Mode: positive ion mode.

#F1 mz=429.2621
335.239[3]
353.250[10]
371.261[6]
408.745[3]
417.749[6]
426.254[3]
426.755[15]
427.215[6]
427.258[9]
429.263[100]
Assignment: Composition C24H38NaO5+; not identified further. It comes off at 4.2 min.

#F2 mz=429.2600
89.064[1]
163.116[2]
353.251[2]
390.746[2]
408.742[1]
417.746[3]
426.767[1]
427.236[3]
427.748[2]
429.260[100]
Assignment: Tentative composition C24H38NaO5+. This scan alone may not settle the call. It comes off at 4.3 min.

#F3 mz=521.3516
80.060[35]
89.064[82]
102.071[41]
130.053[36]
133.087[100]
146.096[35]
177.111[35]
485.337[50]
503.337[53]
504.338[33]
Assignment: Tentative composition C29H49N2O6+. This ion alone may not settle the call. It comes off at 4.4 min.

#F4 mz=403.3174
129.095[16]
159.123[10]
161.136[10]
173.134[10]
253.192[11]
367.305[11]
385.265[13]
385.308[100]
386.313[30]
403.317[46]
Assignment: Tentative composition C26H43O3+. It comes off at 4.5 min.
Peak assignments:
403.317 = precursor
385.308 = C26H41O2+ loss of H2O
173.134 = C13H17+

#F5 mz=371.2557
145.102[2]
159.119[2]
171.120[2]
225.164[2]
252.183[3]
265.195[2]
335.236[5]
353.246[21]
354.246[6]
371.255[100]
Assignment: C24H35O3+; most likely C24H38O5 as [M+H-2H2O]+. No structure assigned. Likely class: Steroids and steroid derivatives. It comes off at 4.5 min.
Peak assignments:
371.255 = precursor
353.246 = C24H33O2+ loss of H2O
335.236 = C24H31O+ loss of 2 H2O
265.195 = C20H25+
225.164 = C17H21+
145.102 = C11H13+
Ranked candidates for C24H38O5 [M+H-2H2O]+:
CC(CCC(=O)O)C1CCC2C3C(=CC(O)C12C)C1(C)CCC(O)CC1CC3O, p=0.12
CC(CCC(=O)O)C1CCC2C3C(=O)C(O)C4CC(O)CCC4(C)C3CCC12C, p=0.10
CC(CCC(=O)O)C1CCC2C3C(O)C=C4CC(O)CCC4(C)C3C(O)CC12C, p=0.03
something else, p=0.75

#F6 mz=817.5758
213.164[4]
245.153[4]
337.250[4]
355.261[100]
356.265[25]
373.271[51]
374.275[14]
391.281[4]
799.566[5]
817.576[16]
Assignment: Tentative composition C48H81O10+. This scan alone may not settle the call. It comes off at 4.5 min.
Peak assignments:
817.576 = precursor
799.566 = C48H79O9+ loss of H2O
373.271 = C24H37O3+
355.261 = C24H35O2+
337.250 = C24H33O+
245.153 = C16H21O2+

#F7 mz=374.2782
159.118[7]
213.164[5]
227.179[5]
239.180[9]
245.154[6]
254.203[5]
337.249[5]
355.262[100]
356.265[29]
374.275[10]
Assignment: Tentative formulas, best first: C22H36N3O2+ (score 0.27, explains 76%); C20H37N3NaO2+ (score 0.10, explains 78%). It comes off at 4.6 min.

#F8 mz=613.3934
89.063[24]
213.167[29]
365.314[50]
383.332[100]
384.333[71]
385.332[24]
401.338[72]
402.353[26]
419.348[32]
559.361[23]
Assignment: Tentative composition C33H57O10+. This scan alone may not settle the call. It comes off at 4.6 min.

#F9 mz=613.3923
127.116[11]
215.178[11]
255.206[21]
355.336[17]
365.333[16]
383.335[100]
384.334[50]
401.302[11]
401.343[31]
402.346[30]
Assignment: Tentative composition C33H57O10+. It comes off at 4.6 min.
Peak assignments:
401.343 = C27H45O2+
401.302 = C26H41O3+
383.335 = C27H43O+
355.336 = C26H43+
215.178 = C16H23+
Ranked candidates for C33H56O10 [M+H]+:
cholestane-3,7,12,25-tetrol-3-glucuronide, CC(CCCC(C)(C)O)C1CCC2C3C(O)CC4CC(OC5OC(C(=O)O)C(O)C(O)C5O)CCC4(C)C3CC(O)C12C, p=0.39
something else, p=0.61

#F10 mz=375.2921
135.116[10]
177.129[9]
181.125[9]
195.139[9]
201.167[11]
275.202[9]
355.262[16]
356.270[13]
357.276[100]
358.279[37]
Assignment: Tentative composition C24H39O3+. Likely class: Steroids and steroid derivatives. It comes off at 4.7 min.
Peak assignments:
357.276 = C24H37O2+ loss of H2O
275.202 = C18H27O2+
195.139 = C12H19O2+
177.129 = C12H17O+
135.116 = C10H15+

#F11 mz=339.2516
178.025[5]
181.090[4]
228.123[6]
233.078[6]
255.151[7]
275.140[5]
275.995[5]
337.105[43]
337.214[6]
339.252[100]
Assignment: Tentative composition C18H36NaO4+. This scan alone may not settle the call. It comes off at 4.7 min.

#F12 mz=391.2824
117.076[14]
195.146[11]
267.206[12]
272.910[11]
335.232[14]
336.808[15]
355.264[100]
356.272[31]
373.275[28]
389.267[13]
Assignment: Tentative composition C24H39O4+. Likely class: Steroids and steroid derivatives. It comes off at 4.8 min.
Peak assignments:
373.275 = C24H37O3+ loss of H2O
355.264 = C24H35O2+ loss of 2 H2O

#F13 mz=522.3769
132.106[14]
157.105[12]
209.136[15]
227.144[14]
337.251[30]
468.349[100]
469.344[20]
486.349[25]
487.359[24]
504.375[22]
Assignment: C30H52NO6+; most likely C30H51NO6 as [M+H]+. No structure assigned. It comes off at 4.8 min.

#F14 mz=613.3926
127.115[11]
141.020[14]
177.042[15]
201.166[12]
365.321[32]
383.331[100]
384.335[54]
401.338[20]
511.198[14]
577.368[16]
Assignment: Tentatively cholestane-3,7,12,25-tetrol-3-glucuronide, CC(CCCC(C)(C)O)C1CCC2C3C(O)CC4CC(OC5OC(C(=O)O)C(O)C(O)C5O)CCC4(C)C3CC(O)C12C or a related isomer (C33H56O10, [M+H]+). Likely class: Steroids and steroid derivatives. It comes off at 4.8 min.
Peak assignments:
577.368 = C33H53O8+ loss of 2 H2O
401.338 = C27H45O2+
383.331 = C27H43O+
201.166 = C15H21+
141.020 = C6H5O4+
Ranked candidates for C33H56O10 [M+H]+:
cholestane-3,7,12,25-tetrol-3-glucuronide, CC(CCCC(C)(C)O)C1CCC2C3C(O)CC4CC(OC5OC(C(=O)O)C(O)C(O)C5O)CCC4(C)C3CC(O)C12C, p=0.19
something else, p=0.81

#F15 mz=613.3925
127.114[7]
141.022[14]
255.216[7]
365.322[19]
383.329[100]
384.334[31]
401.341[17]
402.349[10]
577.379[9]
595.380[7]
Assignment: Tentatively cholestane-3,7,12,25-tetrol-3-glucuronide, CC(CCCC(C)(C)O)C1CCC2C3C(O)CC4CC(OC5OC(C(=O)O)C(O)C(O)C5O)CCC4(C)C3CC(O)C12C or a related isomer (C33H56O10, [M+H]+). Likely class: Steroids and steroid derivatives. It comes off at 4.8 min.
Peak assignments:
595.380 = C33H55O9+ loss of H2O
577.379 = C33H53O8+ loss of 2 H2O
401.341 = C27H45O2+
383.329 = C27H43O+
Ranked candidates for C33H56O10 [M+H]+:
cholestane-3,7,12,25-tetrol-3-glucuronide, CC(CCCC(C)(C)O)C1CCC2C3C(O)CC4CC(OC5OC(C(=O)O)C(O)C(O)C5O)CCC4(C)C3CC(O)C12C, p=0.20
something else, p=0.80

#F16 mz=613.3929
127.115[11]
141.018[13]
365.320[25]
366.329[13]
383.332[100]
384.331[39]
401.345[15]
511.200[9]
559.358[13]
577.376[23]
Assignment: Tentatively cholestane-3,7,12,25-tetrol-3-glucuronide, CC(CCCC(C)(C)O)C1CCC2C3C(O)CC4CC(OC5OC(C(=O)O)C(O)C(O)C5O)CCC4(C)C3CC(O)C12C or a related isomer (C33H56O10, [M+H]+). Likely class: Steroids and steroid derivatives. It comes off at 4.8 min.
Peak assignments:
577.376 = C33H53O8+ loss of 2 H2O
559.358 = C33H51O7+ loss of 3 H2O
401.345 = C27H45O2+
383.332 = C27H43O+
141.018 = C6H5O4+
Ranked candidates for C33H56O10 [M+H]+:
cholestane-3,7,12,25-tetrol-3-glucuronide, CC(CCCC(C)(C)O)C1CCC2C3C(O)CC4CC(OC5OC(C(=O)O)C(O)C(O)C5O)CCC4(C)C3CC(O)C12C, p=0.20
something else, p=0.80

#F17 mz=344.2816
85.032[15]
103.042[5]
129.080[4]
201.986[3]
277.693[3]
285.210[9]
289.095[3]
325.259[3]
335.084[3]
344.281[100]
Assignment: Composition C19H38NO4+; not identified further. This scan alone may not settle the call. It comes off at 5.0 min.

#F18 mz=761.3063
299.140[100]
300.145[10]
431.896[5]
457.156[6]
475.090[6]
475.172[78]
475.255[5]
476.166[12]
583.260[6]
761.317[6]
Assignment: Tentative composition C39H45N4O12+. This scan alone may not settle the call. It comes off at 5.0 min.
Ranked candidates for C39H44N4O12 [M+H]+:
Bilirubin glucuronide, C=CC1=C(C)C(=Cc2[nH]c(Cc3[nH]c(C=C4NC(=O)C(C)=C4C=C)c(C)c3CCC(=O)O)c(CCC(=O)OC3OC(C(=O)O)C(O)C(O)C3O)c2C)NC1=O, p=0.17
mono(glucosyluronic acid)bilirubin, C=CC1=C(C)C(=Cc2[nH]c(Cc3[nH]c(C=C4NC(=O)C(C)=C4C=C)c(C)c3CCC(=O)OC3OC(C(=O)O)C(O)C(O)C3O)c(CCC(=O)O)c2C)NC1=O, p=0.10
C=CC1=C(C)C(=Cc2[nH]c(Cc3[nH]c(C=C4NC(=O)C(C)=C4C=C)c(C)c3CCC(=O)O)c(CCC(=O)OC3C(O)OC(C(=O)O)C(O)C3O)c2C)NC1=O, p=0.05
something else, p=0.68

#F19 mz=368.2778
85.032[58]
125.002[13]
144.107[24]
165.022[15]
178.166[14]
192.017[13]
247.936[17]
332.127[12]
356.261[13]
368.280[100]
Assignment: Tentative composition C21H38NO4+. This scan alone may not settle the call. Much of the strong signal is not assigned to this ion. It comes off at 5.0 min.

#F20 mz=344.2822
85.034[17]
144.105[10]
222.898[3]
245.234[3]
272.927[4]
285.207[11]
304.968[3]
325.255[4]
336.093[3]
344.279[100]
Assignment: Composition C19H38NO4+; not identified further. This scan alone may not settle the call. It comes off at 5.0 min.

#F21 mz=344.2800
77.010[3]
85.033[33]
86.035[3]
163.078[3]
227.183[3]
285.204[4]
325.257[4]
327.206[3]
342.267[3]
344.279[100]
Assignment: Composition C19H38NO4+; not identified further. It comes off at 5.0 min.

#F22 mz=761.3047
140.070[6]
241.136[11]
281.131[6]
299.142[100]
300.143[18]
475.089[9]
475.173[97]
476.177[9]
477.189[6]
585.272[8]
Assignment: Tentative composition C39H45N4O12+. It comes off at 5.0 min.
Peak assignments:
585.272 = C33H37N4O6+
241.136 = C15H17N2O+
140.070 = C7H10NO2+
Ranked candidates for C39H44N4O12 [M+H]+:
Bilirubin glucuronide, C=CC1=C(C)C(=Cc2[nH]c(Cc3[nH]c(C=C4NC(=O)C(C)=C4C=C)c(C)c3CCC(=O)O)c(CCC(=O)OC3OC(C(=O)O)C(O)C(O)C3O)c2C)NC1=O, p=0.30
mono(glucosyluronic acid)bilirubin, C=CC1=C(C)C(=Cc2[nH]c(Cc3[nH]c(C=C4NC(=O)C(C)=C4C=C)c(C)c3CCC(=O)OC3OC(C(=O)O)C(O)C(O)C3O)c(CCC(=O)O)c2C)NC1=O, p=0.12
C=CC1=C(C)C(=Cc2[nH]c(Cc3[nH]c(C=C4NC(=O)C(C)=C4C=C)c(C)c3CCC(=O)O)c(CCC(=O)OC3C(O)OC(C(=O)O)C(O)C3O)c2C)NC1=O, p=0.08
something else, p=0.50

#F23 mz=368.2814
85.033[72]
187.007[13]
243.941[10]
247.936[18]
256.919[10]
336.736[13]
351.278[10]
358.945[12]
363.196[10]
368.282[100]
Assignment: Tentative composition C21H38NO4+. This scan alone may not settle the call. Much of the strong signal is not assigned to this ion. It comes off at 5.0 min.

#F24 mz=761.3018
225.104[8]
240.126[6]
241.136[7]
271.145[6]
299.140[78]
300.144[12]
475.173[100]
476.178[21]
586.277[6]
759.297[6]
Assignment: Tentatively C=CC1=C(C)C(=Cc2[nH]c(Cc3[nH]c(C=C4NC(=O)C(C)=C4C=C)c(C)c3CCC(=O)O)c(CCC(=O)OC3C(O)OC(C(=O)O)C(O)C3O)c2C)NC1=O or a related isomer (C39H44N4O12, [M+H]+). Likely class: Tetrapyrroles and derivatives. It comes off at 5.0 min.
Peak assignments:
271.145 = C16H19N2O2+
241.136 = C15H17N2O+
225.104 = C14H13N2O+
Ranked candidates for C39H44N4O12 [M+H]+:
Bilirubin glucuronide, C=CC1=C(C)C(=Cc2[nH]c(Cc3[nH]c(C=C4NC(=O)C(C)=C4C=C)c(C)c3CCC(=O)O)c(CCC(=O)OC3OC(C(=O)O)C(O)C(O)C3O)c2C)NC1=O, p=0.22
mono(glucosyluronic acid)bilirubin, C=CC1=C(C)C(=Cc2[nH]c(Cc3[nH]c(C=C4NC(=O)C(C)=C4C=C)c(C)c3CCC(=O)OC3OC(C(=O)O)C(O)C(O)C3O)c(CCC(=O)O)c2C)NC1=O, p=0.13
C=CC1=C(C)C(=Cc2[nH]c(Cc3[nH]c(C=C4NC(=O)C(C)=C4C=C)c(C)c3CCC(=O)O)c(CCC(=O)OC3C(O)OC(C(=O)O)C(O)C3O)c2C)NC1=O, p=0.12
C=CC1=C(C)C(=Cc2[nH]c(Cc3[nH]c(C=C4NC(=O)C(C)=C4C=C)c(C)c3CCC(=O)OC3C(O)C(O)OC(C(=O)O)C3O)c(CCC(=O)O)c2C)NC1=O, p=0.04
C=CC1=C(C)C(=Cc2[nH]c(Cc3[nH]c(C=C4NC(=O)C(C)=C4C=C)c(C)c3CCC(=O)O)c(CCC(=O)OC3C(O)C(O)OC(C(=O)O)C3O)c2C)NC1=O, p=0.03
something else, p=0.46

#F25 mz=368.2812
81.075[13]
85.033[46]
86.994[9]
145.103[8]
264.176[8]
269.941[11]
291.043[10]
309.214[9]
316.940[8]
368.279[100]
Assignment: Tentative composition C21H38NO4+. This scan alone may not settle the call. It comes off at 5.0 min.

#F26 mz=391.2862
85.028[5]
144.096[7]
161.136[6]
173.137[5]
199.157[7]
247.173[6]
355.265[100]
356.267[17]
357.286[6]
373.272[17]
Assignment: C24H39O4+; most likely C24H38O4 as [M+H]+. No structure assigned. It comes off at 5.0 min.
Peak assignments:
373.272 = C24H37O3+ loss of H2O
355.265 = C24H35O2+ loss of 2 H2O
85.028 = C4H5O2+

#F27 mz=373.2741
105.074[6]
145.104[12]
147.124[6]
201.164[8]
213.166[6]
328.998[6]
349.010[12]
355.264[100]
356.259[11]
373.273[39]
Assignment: C24H37O3+; most likely C24H36O3 as [M+H]+. No structure assigned. Likely class: Steroids and steroid derivatives. It comes off at 5.1 min.
Peak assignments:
373.273 = precursor
355.264 = C24H35O2+ loss of H2O
213.166 = C16H21+
201.164 = C15H21+

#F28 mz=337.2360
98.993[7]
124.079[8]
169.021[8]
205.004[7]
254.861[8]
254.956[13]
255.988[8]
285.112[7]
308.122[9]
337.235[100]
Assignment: Tentative composition C20H33O4+. This scan alone may not settle the call. It comes off at 5.1 min.

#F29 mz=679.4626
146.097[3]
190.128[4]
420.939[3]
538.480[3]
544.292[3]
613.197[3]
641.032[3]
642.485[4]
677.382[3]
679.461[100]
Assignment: Tentative composition C33H68NaO12+. This ion alone may not settle the call. It comes off at 5.1 min.

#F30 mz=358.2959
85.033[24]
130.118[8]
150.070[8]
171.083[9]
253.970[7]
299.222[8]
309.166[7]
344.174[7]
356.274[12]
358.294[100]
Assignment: Tentative composition C20H40NO4+. This scan alone may not settle the call. It comes off at 5.1 min.

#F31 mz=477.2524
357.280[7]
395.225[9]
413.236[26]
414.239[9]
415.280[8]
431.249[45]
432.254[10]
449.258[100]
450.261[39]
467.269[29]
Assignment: Losses from the precursor: CO to 449.258, CH2O2 to 431.249, CH2O2 + H2O to 413.236. It comes off at 5.2 min.

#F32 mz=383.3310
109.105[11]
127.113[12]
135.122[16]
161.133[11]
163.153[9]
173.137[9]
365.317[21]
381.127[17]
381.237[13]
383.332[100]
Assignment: Tentative composition C27H43O+. It comes off at 5.3 min.

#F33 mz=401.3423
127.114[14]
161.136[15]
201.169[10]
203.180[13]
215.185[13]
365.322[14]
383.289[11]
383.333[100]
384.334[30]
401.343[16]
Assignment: C27H45O2+; most likely C27H44O2 as [M+H]+. No structure assigned. Likely class: Steroids and steroid derivatives. It comes off at 5.3 min.
Peak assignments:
401.343 = precursor
383.333 = C27H43O+ loss of H2O
365.322 = C27H41+ loss of 2 H2O
203.180 = C15H23+
Ranked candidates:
7alpha,25-dihydroxycholesterol, CC(CCCC(C)(C)O)C1CCC2C3C(O)C=C4CC(O)CCC4(C)C3CCC12C as [M+H-H2O]+, p=0.04
alfacalcidol, C=C1C(=CC=C2CCCC3(C)C2CCC3C(C)CCCC(C)C)CC(O)CC1O as [M+H]+, p=0.03
3beta-hydroxy-5-cholesten-26-al, CC(C=O)CCCC(C)C1CCC2C3CC=C4CC(O)CCC4(C)C3CCC12C as [M+H]+, p=0.03
something else, p=0.90

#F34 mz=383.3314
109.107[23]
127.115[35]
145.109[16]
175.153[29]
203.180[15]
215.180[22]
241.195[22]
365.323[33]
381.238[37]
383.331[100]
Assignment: Tentative composition C27H43O+. Much of the strong signal is not assigned to this ion. It comes off at 5.3 min.

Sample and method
Source: Homo sapiens
Acquired on: impact
Study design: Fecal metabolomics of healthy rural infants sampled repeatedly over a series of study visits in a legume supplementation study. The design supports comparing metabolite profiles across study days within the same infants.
Sample metadata: time: day 6; extract: ethanol-water (9:1); material: feces; method: C18 reverse phase, ESI positive, Maxis Impact HD; clinical group: healthy
Dataset: Malawi Legume Study
